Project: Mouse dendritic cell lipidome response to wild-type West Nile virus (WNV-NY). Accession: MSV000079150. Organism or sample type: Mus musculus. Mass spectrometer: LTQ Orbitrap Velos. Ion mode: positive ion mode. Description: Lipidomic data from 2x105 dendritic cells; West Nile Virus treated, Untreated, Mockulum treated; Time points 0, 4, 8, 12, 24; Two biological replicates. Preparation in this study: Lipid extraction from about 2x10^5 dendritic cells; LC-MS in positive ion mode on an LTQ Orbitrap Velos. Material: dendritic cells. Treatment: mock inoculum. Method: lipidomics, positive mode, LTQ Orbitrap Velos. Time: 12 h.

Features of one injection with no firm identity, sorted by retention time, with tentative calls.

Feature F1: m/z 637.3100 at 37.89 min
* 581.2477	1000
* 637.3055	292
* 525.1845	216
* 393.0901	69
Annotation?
Neutral losses: C4H8 to 581.2477. Ranked ion formulas (unconfirmed): C33H51O8P2+ (100% of fragment height). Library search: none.

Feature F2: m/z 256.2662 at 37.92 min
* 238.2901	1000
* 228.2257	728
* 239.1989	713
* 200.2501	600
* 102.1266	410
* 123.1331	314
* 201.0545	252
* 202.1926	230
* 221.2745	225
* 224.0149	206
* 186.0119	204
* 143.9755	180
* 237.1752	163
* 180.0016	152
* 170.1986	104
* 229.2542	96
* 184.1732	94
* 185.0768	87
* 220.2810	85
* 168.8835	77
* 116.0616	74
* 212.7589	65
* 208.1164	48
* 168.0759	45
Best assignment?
Best ion formula, uncertain: C16H34NO+. This scan alone may not settle the call.

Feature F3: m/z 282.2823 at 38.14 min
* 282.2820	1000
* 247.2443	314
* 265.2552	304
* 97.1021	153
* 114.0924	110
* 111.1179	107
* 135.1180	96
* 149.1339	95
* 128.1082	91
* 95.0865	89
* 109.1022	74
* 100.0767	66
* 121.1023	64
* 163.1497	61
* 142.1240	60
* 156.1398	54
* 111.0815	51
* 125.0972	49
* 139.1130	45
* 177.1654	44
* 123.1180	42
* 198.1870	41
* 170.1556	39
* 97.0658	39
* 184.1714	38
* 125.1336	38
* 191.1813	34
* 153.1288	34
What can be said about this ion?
Neutral losses: NH3 to 265.2552, H2O + NH3 to 247.2443. Tentatively the lipid FA 18:1 amide (C18H35NO, [M+H]+).

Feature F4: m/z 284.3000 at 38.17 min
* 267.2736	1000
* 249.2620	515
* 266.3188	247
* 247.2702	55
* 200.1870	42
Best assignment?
Neutral losses: NH3 to 267.2736, H2O + NH3 to 249.2620. No formula scored well. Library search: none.

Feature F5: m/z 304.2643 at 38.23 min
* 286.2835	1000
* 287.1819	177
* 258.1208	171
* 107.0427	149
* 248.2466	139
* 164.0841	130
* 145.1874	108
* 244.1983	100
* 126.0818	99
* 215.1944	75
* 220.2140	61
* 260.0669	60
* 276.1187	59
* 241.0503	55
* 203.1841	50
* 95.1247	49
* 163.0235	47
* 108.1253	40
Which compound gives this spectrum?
The ion is C18H35NNaO+. This ion alone may not settle the call.

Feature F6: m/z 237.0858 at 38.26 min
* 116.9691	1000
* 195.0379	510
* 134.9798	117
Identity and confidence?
Probably not a sample metabolite as such: calcium adduct ion, CaC8H21O3S+.

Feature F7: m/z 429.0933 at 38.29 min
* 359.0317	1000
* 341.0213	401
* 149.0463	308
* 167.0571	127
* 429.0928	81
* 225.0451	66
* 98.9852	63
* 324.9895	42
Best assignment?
Reads as siloxane background ion.

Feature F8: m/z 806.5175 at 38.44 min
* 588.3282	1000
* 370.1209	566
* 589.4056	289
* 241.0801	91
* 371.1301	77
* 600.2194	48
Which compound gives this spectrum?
Ion C48H69N3NaO6+, likely [M+Na]+ of C48H69N3O6; structure open. This scan alone may not settle the call.
Ranked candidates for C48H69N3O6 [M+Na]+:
  Irganox 3114, CC(C)(C)c1cc(Cn2c(=O)n(Cc3cc(C(C)(C)C)c(O)c(C(C)(C)C)c3)c(=O)n(Cc3cc(C(C)(C)C)c(O)c(C(C)(C)C)c3)c2=O)cc(C(C)(C)C)c1O: 30%
  other: 70%

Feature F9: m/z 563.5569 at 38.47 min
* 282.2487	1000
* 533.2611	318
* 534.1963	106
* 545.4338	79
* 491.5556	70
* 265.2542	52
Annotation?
Best ion formula, uncertain: C36H71N2O2+. This scan alone may not settle the call. Much of the strong signal is not assigned to this ion.

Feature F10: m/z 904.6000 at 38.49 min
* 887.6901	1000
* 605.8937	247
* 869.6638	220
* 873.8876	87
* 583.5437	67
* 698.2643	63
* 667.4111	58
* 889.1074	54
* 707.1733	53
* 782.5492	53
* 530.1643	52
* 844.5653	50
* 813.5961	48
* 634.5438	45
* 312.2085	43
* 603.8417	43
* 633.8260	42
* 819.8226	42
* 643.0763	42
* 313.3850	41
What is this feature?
Best ion formula, uncertain: C47H87NO13P+. Much of the strong signal is not assigned to this ion.

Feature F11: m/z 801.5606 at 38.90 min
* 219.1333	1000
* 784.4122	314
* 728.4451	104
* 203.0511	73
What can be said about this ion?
Best ion formula, uncertain: C48H73N4O6+. This ion alone may not settle the call.

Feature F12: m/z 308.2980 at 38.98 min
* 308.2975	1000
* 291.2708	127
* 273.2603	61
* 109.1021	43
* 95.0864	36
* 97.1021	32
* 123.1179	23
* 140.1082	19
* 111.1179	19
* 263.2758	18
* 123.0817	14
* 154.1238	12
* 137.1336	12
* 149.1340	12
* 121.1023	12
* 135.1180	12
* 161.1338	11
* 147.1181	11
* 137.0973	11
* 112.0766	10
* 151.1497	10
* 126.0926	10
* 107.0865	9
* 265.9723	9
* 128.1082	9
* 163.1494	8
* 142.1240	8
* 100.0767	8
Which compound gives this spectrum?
Neutral losses: NH3 to 291.2708, H2O + NH3 to 273.2603, CH3NO to 263.2758. Likely the lipid FA 20:2 amide (C20H37NO, [M+H]+).

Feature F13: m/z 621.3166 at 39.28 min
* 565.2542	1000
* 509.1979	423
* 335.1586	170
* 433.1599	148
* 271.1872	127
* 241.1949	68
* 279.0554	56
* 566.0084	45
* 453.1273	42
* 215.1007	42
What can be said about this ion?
Neutral losses: C4H8 to 565.2542. Ion C33H51O7P2+, likely [M+H]+ of C33H50O7P2; structure open. Likely class: Benzene and substituted derivatives. This scan alone may not settle the call.
Ranked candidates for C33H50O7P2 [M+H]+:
  CC(C)(C)c1ccc(OP2OCC3(CO2)COP(=O)(Oc2ccc(C(C)(C)C)cc2C(C)(C)C)OC3)c(C(C)(C)C)c1: 29%
  CC(C)(C)c1ccc(OP2(=O)OCC3(CO2)COP(=O)(c2ccc(C(C)(C)C)cc2C(C)(C)C)OC3)c(C(C)(C)C)c1 (in silico): 3%
  other: 68%

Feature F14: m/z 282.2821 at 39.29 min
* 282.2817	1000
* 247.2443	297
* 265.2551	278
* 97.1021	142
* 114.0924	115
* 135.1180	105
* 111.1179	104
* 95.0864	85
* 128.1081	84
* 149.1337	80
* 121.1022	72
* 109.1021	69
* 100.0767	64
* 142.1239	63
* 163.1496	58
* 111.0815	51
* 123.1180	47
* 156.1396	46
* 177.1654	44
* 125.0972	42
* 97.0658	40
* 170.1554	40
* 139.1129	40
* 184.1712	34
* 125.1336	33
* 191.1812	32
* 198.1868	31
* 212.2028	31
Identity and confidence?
Neutral losses: NH3 to 265.2551, H2O + NH3 to 247.2443. Tentatively the lipid FA 18:1 amide (C18H35NO, [M+H]+).

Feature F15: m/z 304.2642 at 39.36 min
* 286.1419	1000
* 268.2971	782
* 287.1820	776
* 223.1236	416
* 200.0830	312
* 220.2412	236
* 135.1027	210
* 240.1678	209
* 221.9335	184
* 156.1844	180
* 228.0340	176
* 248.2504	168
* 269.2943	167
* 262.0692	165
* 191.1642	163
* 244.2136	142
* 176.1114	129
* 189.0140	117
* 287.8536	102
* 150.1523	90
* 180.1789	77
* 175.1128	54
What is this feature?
The ion is C18H35NNaO+. This ion alone may not settle the call.

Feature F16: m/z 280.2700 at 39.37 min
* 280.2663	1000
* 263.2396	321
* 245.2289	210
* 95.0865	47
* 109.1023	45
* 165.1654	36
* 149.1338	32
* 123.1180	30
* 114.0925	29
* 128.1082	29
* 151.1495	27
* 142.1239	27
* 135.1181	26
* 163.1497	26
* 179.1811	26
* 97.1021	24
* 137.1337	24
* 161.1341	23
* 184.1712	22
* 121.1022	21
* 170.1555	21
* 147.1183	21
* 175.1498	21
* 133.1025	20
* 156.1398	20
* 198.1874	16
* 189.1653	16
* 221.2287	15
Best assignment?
No formula scored well. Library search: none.

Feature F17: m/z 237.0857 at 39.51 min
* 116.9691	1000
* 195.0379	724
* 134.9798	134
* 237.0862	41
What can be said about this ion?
Probably not a sample metabolite as such: calcium adduct ion, CaC8H21O3S+.

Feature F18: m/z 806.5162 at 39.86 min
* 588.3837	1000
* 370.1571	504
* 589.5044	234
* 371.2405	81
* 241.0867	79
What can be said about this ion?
Ion C48H69N3NaO6+, likely [M+Na]+ of C48H69N3O6; structure open. This scan alone may not settle the call.
Ranked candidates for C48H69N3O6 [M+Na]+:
  Irganox 3114, CC(C)(C)c1cc(Cn2c(=O)n(Cc3cc(C(C)(C)C)c(O)c(C(C)(C)C)c3)c(=O)n(Cc3cc(C(C)(C)C)c(O)c(C(C)(C)C)c3)c2=O)cc(C(C)(C)C)c1O: 30%
  other: 70%

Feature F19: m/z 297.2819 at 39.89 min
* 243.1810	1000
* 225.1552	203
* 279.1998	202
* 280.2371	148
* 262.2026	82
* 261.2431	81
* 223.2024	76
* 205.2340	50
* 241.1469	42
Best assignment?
Best ion formula, uncertain: C19H37O2+. This scan alone may not settle the call. Much of the strong signal is not assigned to this ion.
